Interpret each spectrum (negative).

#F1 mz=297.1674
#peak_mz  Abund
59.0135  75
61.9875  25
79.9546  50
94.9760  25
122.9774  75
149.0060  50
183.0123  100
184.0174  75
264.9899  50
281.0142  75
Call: Fragments with one fitting formula: 59.0135 C2H3O2-. No confident formula. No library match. Eluted at 606 s.

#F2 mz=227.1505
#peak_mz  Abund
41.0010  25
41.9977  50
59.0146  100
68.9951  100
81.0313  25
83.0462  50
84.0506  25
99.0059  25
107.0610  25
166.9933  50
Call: No confident formula. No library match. Eluted at 607 s.

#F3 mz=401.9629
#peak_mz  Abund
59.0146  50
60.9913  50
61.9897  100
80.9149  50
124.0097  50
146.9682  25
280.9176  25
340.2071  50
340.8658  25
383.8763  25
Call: Fragments with one fitting formula: 59.0146 C2H3O2-. No confident formula. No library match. Eluted at 605 s.

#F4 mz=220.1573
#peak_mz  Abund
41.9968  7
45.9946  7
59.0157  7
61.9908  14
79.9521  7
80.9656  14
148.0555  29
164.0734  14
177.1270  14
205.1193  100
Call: Fragments with one fitting formula: 59.0157 C2H3O2-. No confident formula. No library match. Eluted at 610 s.

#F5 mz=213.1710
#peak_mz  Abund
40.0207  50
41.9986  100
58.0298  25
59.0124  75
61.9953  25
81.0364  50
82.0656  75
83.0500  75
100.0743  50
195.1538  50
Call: Fragments with one fitting formula: 58.0298 C2H4NO-. Ranked ion formulas (unconfirmed): C10H21N4O- (49% of fragment height). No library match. Eluted at 606 s.

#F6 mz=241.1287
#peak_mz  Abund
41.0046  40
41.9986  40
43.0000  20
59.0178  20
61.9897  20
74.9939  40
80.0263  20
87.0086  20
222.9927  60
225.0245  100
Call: Fragments with one fitting formula: 41.0046 C2HO-. No confident formula. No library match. Eluted at 601 s.

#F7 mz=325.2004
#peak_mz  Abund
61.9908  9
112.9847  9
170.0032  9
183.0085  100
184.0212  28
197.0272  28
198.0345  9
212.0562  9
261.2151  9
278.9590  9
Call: Best ion formula, uncertain: C18H29O5-. The call may need more than this one scan. Eluted at 609 s.

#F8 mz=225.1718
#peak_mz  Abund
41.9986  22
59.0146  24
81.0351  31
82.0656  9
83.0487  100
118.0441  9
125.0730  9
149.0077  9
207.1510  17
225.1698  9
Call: Ranked ion formulas (unconfirmed): C11H21N4O- (63% of fragment height). Top candidate: [M-H]- of C11H22N4O. Under C11H21N4O-: assigned ions: 125.0730 C6H9N2O-, 82.0656 C5H8N-, 81.0351 C5H5O-, 41.9986 CNO-. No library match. Eluted at 604 s.

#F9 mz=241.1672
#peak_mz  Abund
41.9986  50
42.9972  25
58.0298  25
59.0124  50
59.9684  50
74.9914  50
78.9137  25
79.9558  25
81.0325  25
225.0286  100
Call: Fragments with one fitting formula: 58.0298 C2H4NO-. No confident formula. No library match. Eluted at 607 s.

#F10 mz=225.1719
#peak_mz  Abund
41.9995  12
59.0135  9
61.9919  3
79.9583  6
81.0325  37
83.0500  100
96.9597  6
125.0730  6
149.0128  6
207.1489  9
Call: Ranked ion formulas (unconfirmed): C11H21N4O- (59% of fragment height). Top candidate: [M-H]- of C11H22N4O. Under C11H21N4O-: assigned ions: 125.0730 C6H9N2O-, 83.0500 C5H7O-, 41.9995 CNO-. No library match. Eluted at 608 s.

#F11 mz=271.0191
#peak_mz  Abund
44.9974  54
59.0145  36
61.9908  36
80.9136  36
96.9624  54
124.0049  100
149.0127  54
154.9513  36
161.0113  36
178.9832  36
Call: Fragments with one fitting formula: 59.0145 C2H3O2-. No confident formula. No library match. Eluted at 611 s.

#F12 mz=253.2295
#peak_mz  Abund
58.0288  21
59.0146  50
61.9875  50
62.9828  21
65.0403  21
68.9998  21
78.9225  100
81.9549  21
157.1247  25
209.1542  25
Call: Fragments with one fitting formula: 65.0403 C5H5-, 58.0288 C2H4NO-. No confident formula. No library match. Eluted at 595 s.

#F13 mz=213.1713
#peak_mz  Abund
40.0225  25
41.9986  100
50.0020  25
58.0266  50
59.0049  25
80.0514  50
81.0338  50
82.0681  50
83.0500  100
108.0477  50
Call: Fragments with one fitting formula: 80.0514 C5H6N-. Ranked ion formulas (unconfirmed): C10H21N4O- (49% of fragment height). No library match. Eluted at 609 s.

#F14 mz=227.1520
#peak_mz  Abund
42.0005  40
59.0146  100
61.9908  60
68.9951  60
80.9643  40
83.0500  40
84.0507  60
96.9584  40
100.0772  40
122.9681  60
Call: No confident formula. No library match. Eluted at 611 s.

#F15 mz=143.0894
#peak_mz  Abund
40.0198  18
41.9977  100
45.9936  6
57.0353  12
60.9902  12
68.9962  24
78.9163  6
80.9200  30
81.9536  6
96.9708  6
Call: No confident formula. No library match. Eluted at 608 s.

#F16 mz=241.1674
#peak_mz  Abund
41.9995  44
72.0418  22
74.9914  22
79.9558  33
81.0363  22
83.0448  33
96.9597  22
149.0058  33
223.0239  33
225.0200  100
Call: No confident formula. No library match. Eluted at 612 s.

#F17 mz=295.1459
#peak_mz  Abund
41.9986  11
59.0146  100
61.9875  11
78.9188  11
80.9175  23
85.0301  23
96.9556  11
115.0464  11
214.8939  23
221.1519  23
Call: Fragments with one fitting formula: 59.0146 C2H3O2-. No confident formula. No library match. Eluted at 600 s.

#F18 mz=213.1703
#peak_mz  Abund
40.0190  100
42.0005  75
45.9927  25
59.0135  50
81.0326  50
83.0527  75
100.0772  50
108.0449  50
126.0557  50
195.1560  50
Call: Fragments with one fitting formula: 40.0190 C2H2N-. No confident formula. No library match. Eluted at 599 s.

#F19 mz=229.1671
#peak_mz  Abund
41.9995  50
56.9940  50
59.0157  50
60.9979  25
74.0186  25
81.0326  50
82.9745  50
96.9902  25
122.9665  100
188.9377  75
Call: No confident formula. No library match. Eluted at 606 s.

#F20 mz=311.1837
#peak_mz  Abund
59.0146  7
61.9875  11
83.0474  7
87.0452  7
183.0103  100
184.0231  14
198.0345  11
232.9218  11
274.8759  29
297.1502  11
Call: Fragments with one fitting formula: 87.0452 C4H7O2-, 59.0146 C2H3O2-. No confident formula. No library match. Eluted at 605 s.

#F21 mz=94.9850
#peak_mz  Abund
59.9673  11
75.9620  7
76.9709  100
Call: Reads as inorganic or metal-containing ion. Eluted at 608 s.

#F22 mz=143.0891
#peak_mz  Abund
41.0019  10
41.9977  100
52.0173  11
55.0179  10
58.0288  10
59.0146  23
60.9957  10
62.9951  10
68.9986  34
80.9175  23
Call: No confident formula. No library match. Eluted at 604 s.

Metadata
Species: Haliotis discus hannai
MS platform: ABI Sciex 5600 TripleTOF
Treatment: 31 °C acute heat for 3 hours
Method: negative ion mode, HILIC
Material: hepatopancreas
Acclimation: 30 °C for 62 days
Sample metadata: heat exposure: group H exposure to 31°C for 3hours; chromatography: HILIC; Acquity UPLC BEH Amide (100 x 2.1mm, 1.7µm)
Title: Metabolomics Adaptation of Juvenile Pacific Abalone Haliotis discus hannai to Heat Stress
